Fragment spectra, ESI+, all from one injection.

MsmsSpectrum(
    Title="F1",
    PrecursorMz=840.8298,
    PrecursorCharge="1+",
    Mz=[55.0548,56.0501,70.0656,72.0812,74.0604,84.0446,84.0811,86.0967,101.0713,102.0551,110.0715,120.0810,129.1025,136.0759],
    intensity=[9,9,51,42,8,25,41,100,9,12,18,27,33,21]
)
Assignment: Small ions: 136.0759 C8H10NO+, 120.0810 C8H10N+, 110.0715 C5H8N3+, 102.0551 C4H8NO2+, 101.0713 C4H9N2O+, 86.0967 C5H12N+, 84.0811 C5H10N+, 84.0446 C4H6NO+, 74.0604 C3H8NO+, 72.0812 C4H10N+, 70.0656 C4H8N+, 56.0501 C3H6N+, 55.0548 C4H7+. Possible markers: 136.0759 (tyrosine immonium), 120.0810 (phenylalanine immonium), 110.0715 (histidine immonium). Eluted at 285 s.

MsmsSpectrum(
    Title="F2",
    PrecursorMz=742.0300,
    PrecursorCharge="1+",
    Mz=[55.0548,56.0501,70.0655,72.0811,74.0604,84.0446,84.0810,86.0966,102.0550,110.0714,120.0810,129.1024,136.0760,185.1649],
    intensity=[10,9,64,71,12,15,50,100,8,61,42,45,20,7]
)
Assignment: Small ions: 136.0760 C8H10NO+, 120.0810 C8H10N+, 110.0714 C5H8N3+, 102.0550 C4H8NO2+, 86.0966 C5H12N+, 84.0810 C5H10N+, 84.0446 C4H6NO+, 74.0604 C3H8NO+, 72.0811 C4H10N+, 70.0655 C4H8N+, 56.0501 C3H6N+, 55.0548 C4H7+. Possible markers: 136.0760 (tyrosine immonium), 120.0810 (phenylalanine immonium), 110.0714 (histidine immonium). Eluted at 276 s.

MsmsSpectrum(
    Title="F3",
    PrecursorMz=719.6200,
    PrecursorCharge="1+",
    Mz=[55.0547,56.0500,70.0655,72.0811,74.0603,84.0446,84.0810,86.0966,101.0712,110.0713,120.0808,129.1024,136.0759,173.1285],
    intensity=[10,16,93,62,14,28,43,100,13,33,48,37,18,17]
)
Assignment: Small ions: 173.1285 C8H17N2O2+, 136.0759 C8H10NO+, 120.0808 C8H10N+, 110.0713 C5H8N3+, 101.0712 C4H9N2O+, 86.0966 C5H12N+, 84.0810 C5H10N+, 84.0446 C4H6NO+, 74.0603 C3H8NO+, 72.0811 C4H10N+, 70.0655 C4H8N+, 56.0500 C3H6N+, 55.0547 C4H7+. Possible markers: 136.0759 (tyrosine immonium), 120.0808 (phenylalanine immonium), 110.0713 (histidine immonium). Eluted at 237 s.

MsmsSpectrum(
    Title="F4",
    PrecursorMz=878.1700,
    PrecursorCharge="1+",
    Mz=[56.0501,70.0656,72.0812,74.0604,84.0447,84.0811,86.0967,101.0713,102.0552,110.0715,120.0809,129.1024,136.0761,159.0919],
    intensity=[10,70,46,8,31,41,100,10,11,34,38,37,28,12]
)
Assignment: Small ions: 159.0919 C10H11N2+, 136.0761 C8H10NO+, 120.0809 C8H10N+, 110.0715 C5H8N3+, 102.0552 C4H8NO2+, 101.0713 C4H9N2O+, 86.0967 C5H12N+, 84.0811 C5H10N+, 84.0447 C4H6NO+, 74.0604 C3H8NO+, 72.0812 C4H10N+, 70.0656 C4H8N+, 56.0501 C3H6N+. Possible markers: 136.0761 (tyrosine immonium), 120.0809 (phenylalanine immonium), 110.0715 (histidine immonium). Eluted at 287 s.

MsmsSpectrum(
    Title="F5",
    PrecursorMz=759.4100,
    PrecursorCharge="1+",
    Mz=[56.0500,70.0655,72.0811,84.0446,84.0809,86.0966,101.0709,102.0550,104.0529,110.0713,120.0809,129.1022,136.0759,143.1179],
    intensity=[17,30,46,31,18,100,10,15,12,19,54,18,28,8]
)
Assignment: Small ions: 143.1179 C7H15N2O+, 136.0759 C8H10NO+, 120.0809 C8H10N+, 110.0713 C5H8N3+, 102.0550 C4H8NO2+, 101.0709 C4H9N2O+, 86.0966 C5H12N+, 84.0809 C5H10N+, 84.0446 C4H6NO+, 72.0811 C4H10N+, 70.0655 C4H8N+, 56.0500 C3H6N+. Possible markers: 136.0759 (tyrosine immonium), 120.0809 (phenylalanine immonium), 110.0713 (histidine immonium). Eluted at 324 s.

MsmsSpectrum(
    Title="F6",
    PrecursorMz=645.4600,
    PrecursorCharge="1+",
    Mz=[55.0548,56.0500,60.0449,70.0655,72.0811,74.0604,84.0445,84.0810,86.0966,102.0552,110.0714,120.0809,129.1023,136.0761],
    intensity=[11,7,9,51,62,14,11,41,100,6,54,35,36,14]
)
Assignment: Small ions: 136.0761 C8H10NO+, 120.0809 C8H10N+, 110.0714 C5H8N3+, 102.0552 C4H8NO2+, 86.0966 C5H12N+, 84.0810 C5H10N+, 84.0445 C4H6NO+, 74.0604 C3H8NO+, 72.0811 C4H10N+, 70.0655 C4H8N+, 60.0449 C2H6NO+, 56.0500 C3H6N+, 55.0548 C4H7+. Possible markers: 120.0809 (phenylalanine immonium), 110.0714 (histidine immonium), 86.0966 (leucine or isoleucine immonium). Eluted at 272 s.

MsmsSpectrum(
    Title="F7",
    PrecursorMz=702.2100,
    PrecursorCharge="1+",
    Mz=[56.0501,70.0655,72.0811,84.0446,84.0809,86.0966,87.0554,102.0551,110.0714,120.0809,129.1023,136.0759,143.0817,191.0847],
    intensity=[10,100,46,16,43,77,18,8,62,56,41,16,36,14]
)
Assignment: Small ions: 143.0817 C6H11N2O2+, 136.0759 C8H10NO+, 120.0809 C8H10N+, 110.0714 C5H8N3+, 102.0551 C4H8NO2+, 87.0554 C3H7N2O+, 86.0966 C5H12N+, 84.0809 C5H10N+, 84.0446 C4H6NO+, 72.0811 C4H10N+, 70.0655 C4H8N+, 56.0501 C3H6N+. Possible markers: 136.0759 (tyrosine immonium), 120.0809 (phenylalanine immonium), 110.0714 (histidine immonium). Eluted at 274 s.

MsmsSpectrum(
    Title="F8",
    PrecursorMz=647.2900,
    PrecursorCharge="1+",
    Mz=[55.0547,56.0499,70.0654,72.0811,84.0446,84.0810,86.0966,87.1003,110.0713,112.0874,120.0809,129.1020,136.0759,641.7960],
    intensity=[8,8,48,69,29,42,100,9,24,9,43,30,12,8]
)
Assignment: Small ions: 136.0759 C8H10NO+, 120.0809 C8H10N+, 110.0713 C5H8N3+, 86.0966 C5H12N+, 84.0810 C5H10N+, 84.0446 C4H6NO+, 72.0811 C4H10N+, 70.0654 C4H8N+, 56.0499 C3H6N+, 55.0547 C4H7+. Possible markers: 120.0809 (phenylalanine immonium), 110.0713 (histidine immonium), 86.0966 (leucine or isoleucine immonium). Eluted at 315 s.

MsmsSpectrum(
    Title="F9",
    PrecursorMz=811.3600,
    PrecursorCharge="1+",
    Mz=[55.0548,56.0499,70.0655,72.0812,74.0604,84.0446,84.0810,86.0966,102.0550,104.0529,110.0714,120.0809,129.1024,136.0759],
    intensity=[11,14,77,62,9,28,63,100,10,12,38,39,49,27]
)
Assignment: Small ions: 136.0759 C8H10NO+, 120.0809 C8H10N+, 110.0714 C5H8N3+, 102.0550 C4H8NO2+, 86.0966 C5H12N+, 84.0810 C5H10N+, 84.0446 C4H6NO+, 74.0604 C3H8NO+, 72.0812 C4H10N+, 70.0655 C4H8N+, 56.0499 C3H6N+, 55.0548 C4H7+. Possible markers: 136.0759 (tyrosine immonium), 120.0809 (phenylalanine immonium), 110.0714 (histidine immonium). Eluted at 276 s.

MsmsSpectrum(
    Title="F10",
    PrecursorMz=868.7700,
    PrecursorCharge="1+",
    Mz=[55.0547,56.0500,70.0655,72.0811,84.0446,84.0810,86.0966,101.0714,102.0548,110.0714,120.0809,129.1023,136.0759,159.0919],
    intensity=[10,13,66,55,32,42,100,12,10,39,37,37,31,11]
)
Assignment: Small ions: 159.0919 C10H11N2+, 136.0759 C8H10NO+, 120.0809 C8H10N+, 110.0714 C5H8N3+, 102.0548 C4H8NO2+, 101.0714 C4H9N2O+, 86.0966 C5H12N+, 84.0810 C5H10N+, 84.0446 C4H6NO+, 72.0811 C4H10N+, 70.0655 C4H8N+, 56.0500 C3H6N+, 55.0547 C4H7+. Possible markers: 136.0759 (tyrosine immonium), 120.0809 (phenylalanine immonium), 110.0714 (histidine immonium). Eluted at 276 s.

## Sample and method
Organism or sample type: Mus musculus
Instrument: Q Exactive
Sample: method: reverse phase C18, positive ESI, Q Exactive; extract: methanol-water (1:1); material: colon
Title: ABX 3D Mouse Plates 1-16
Tags: 3DMouse
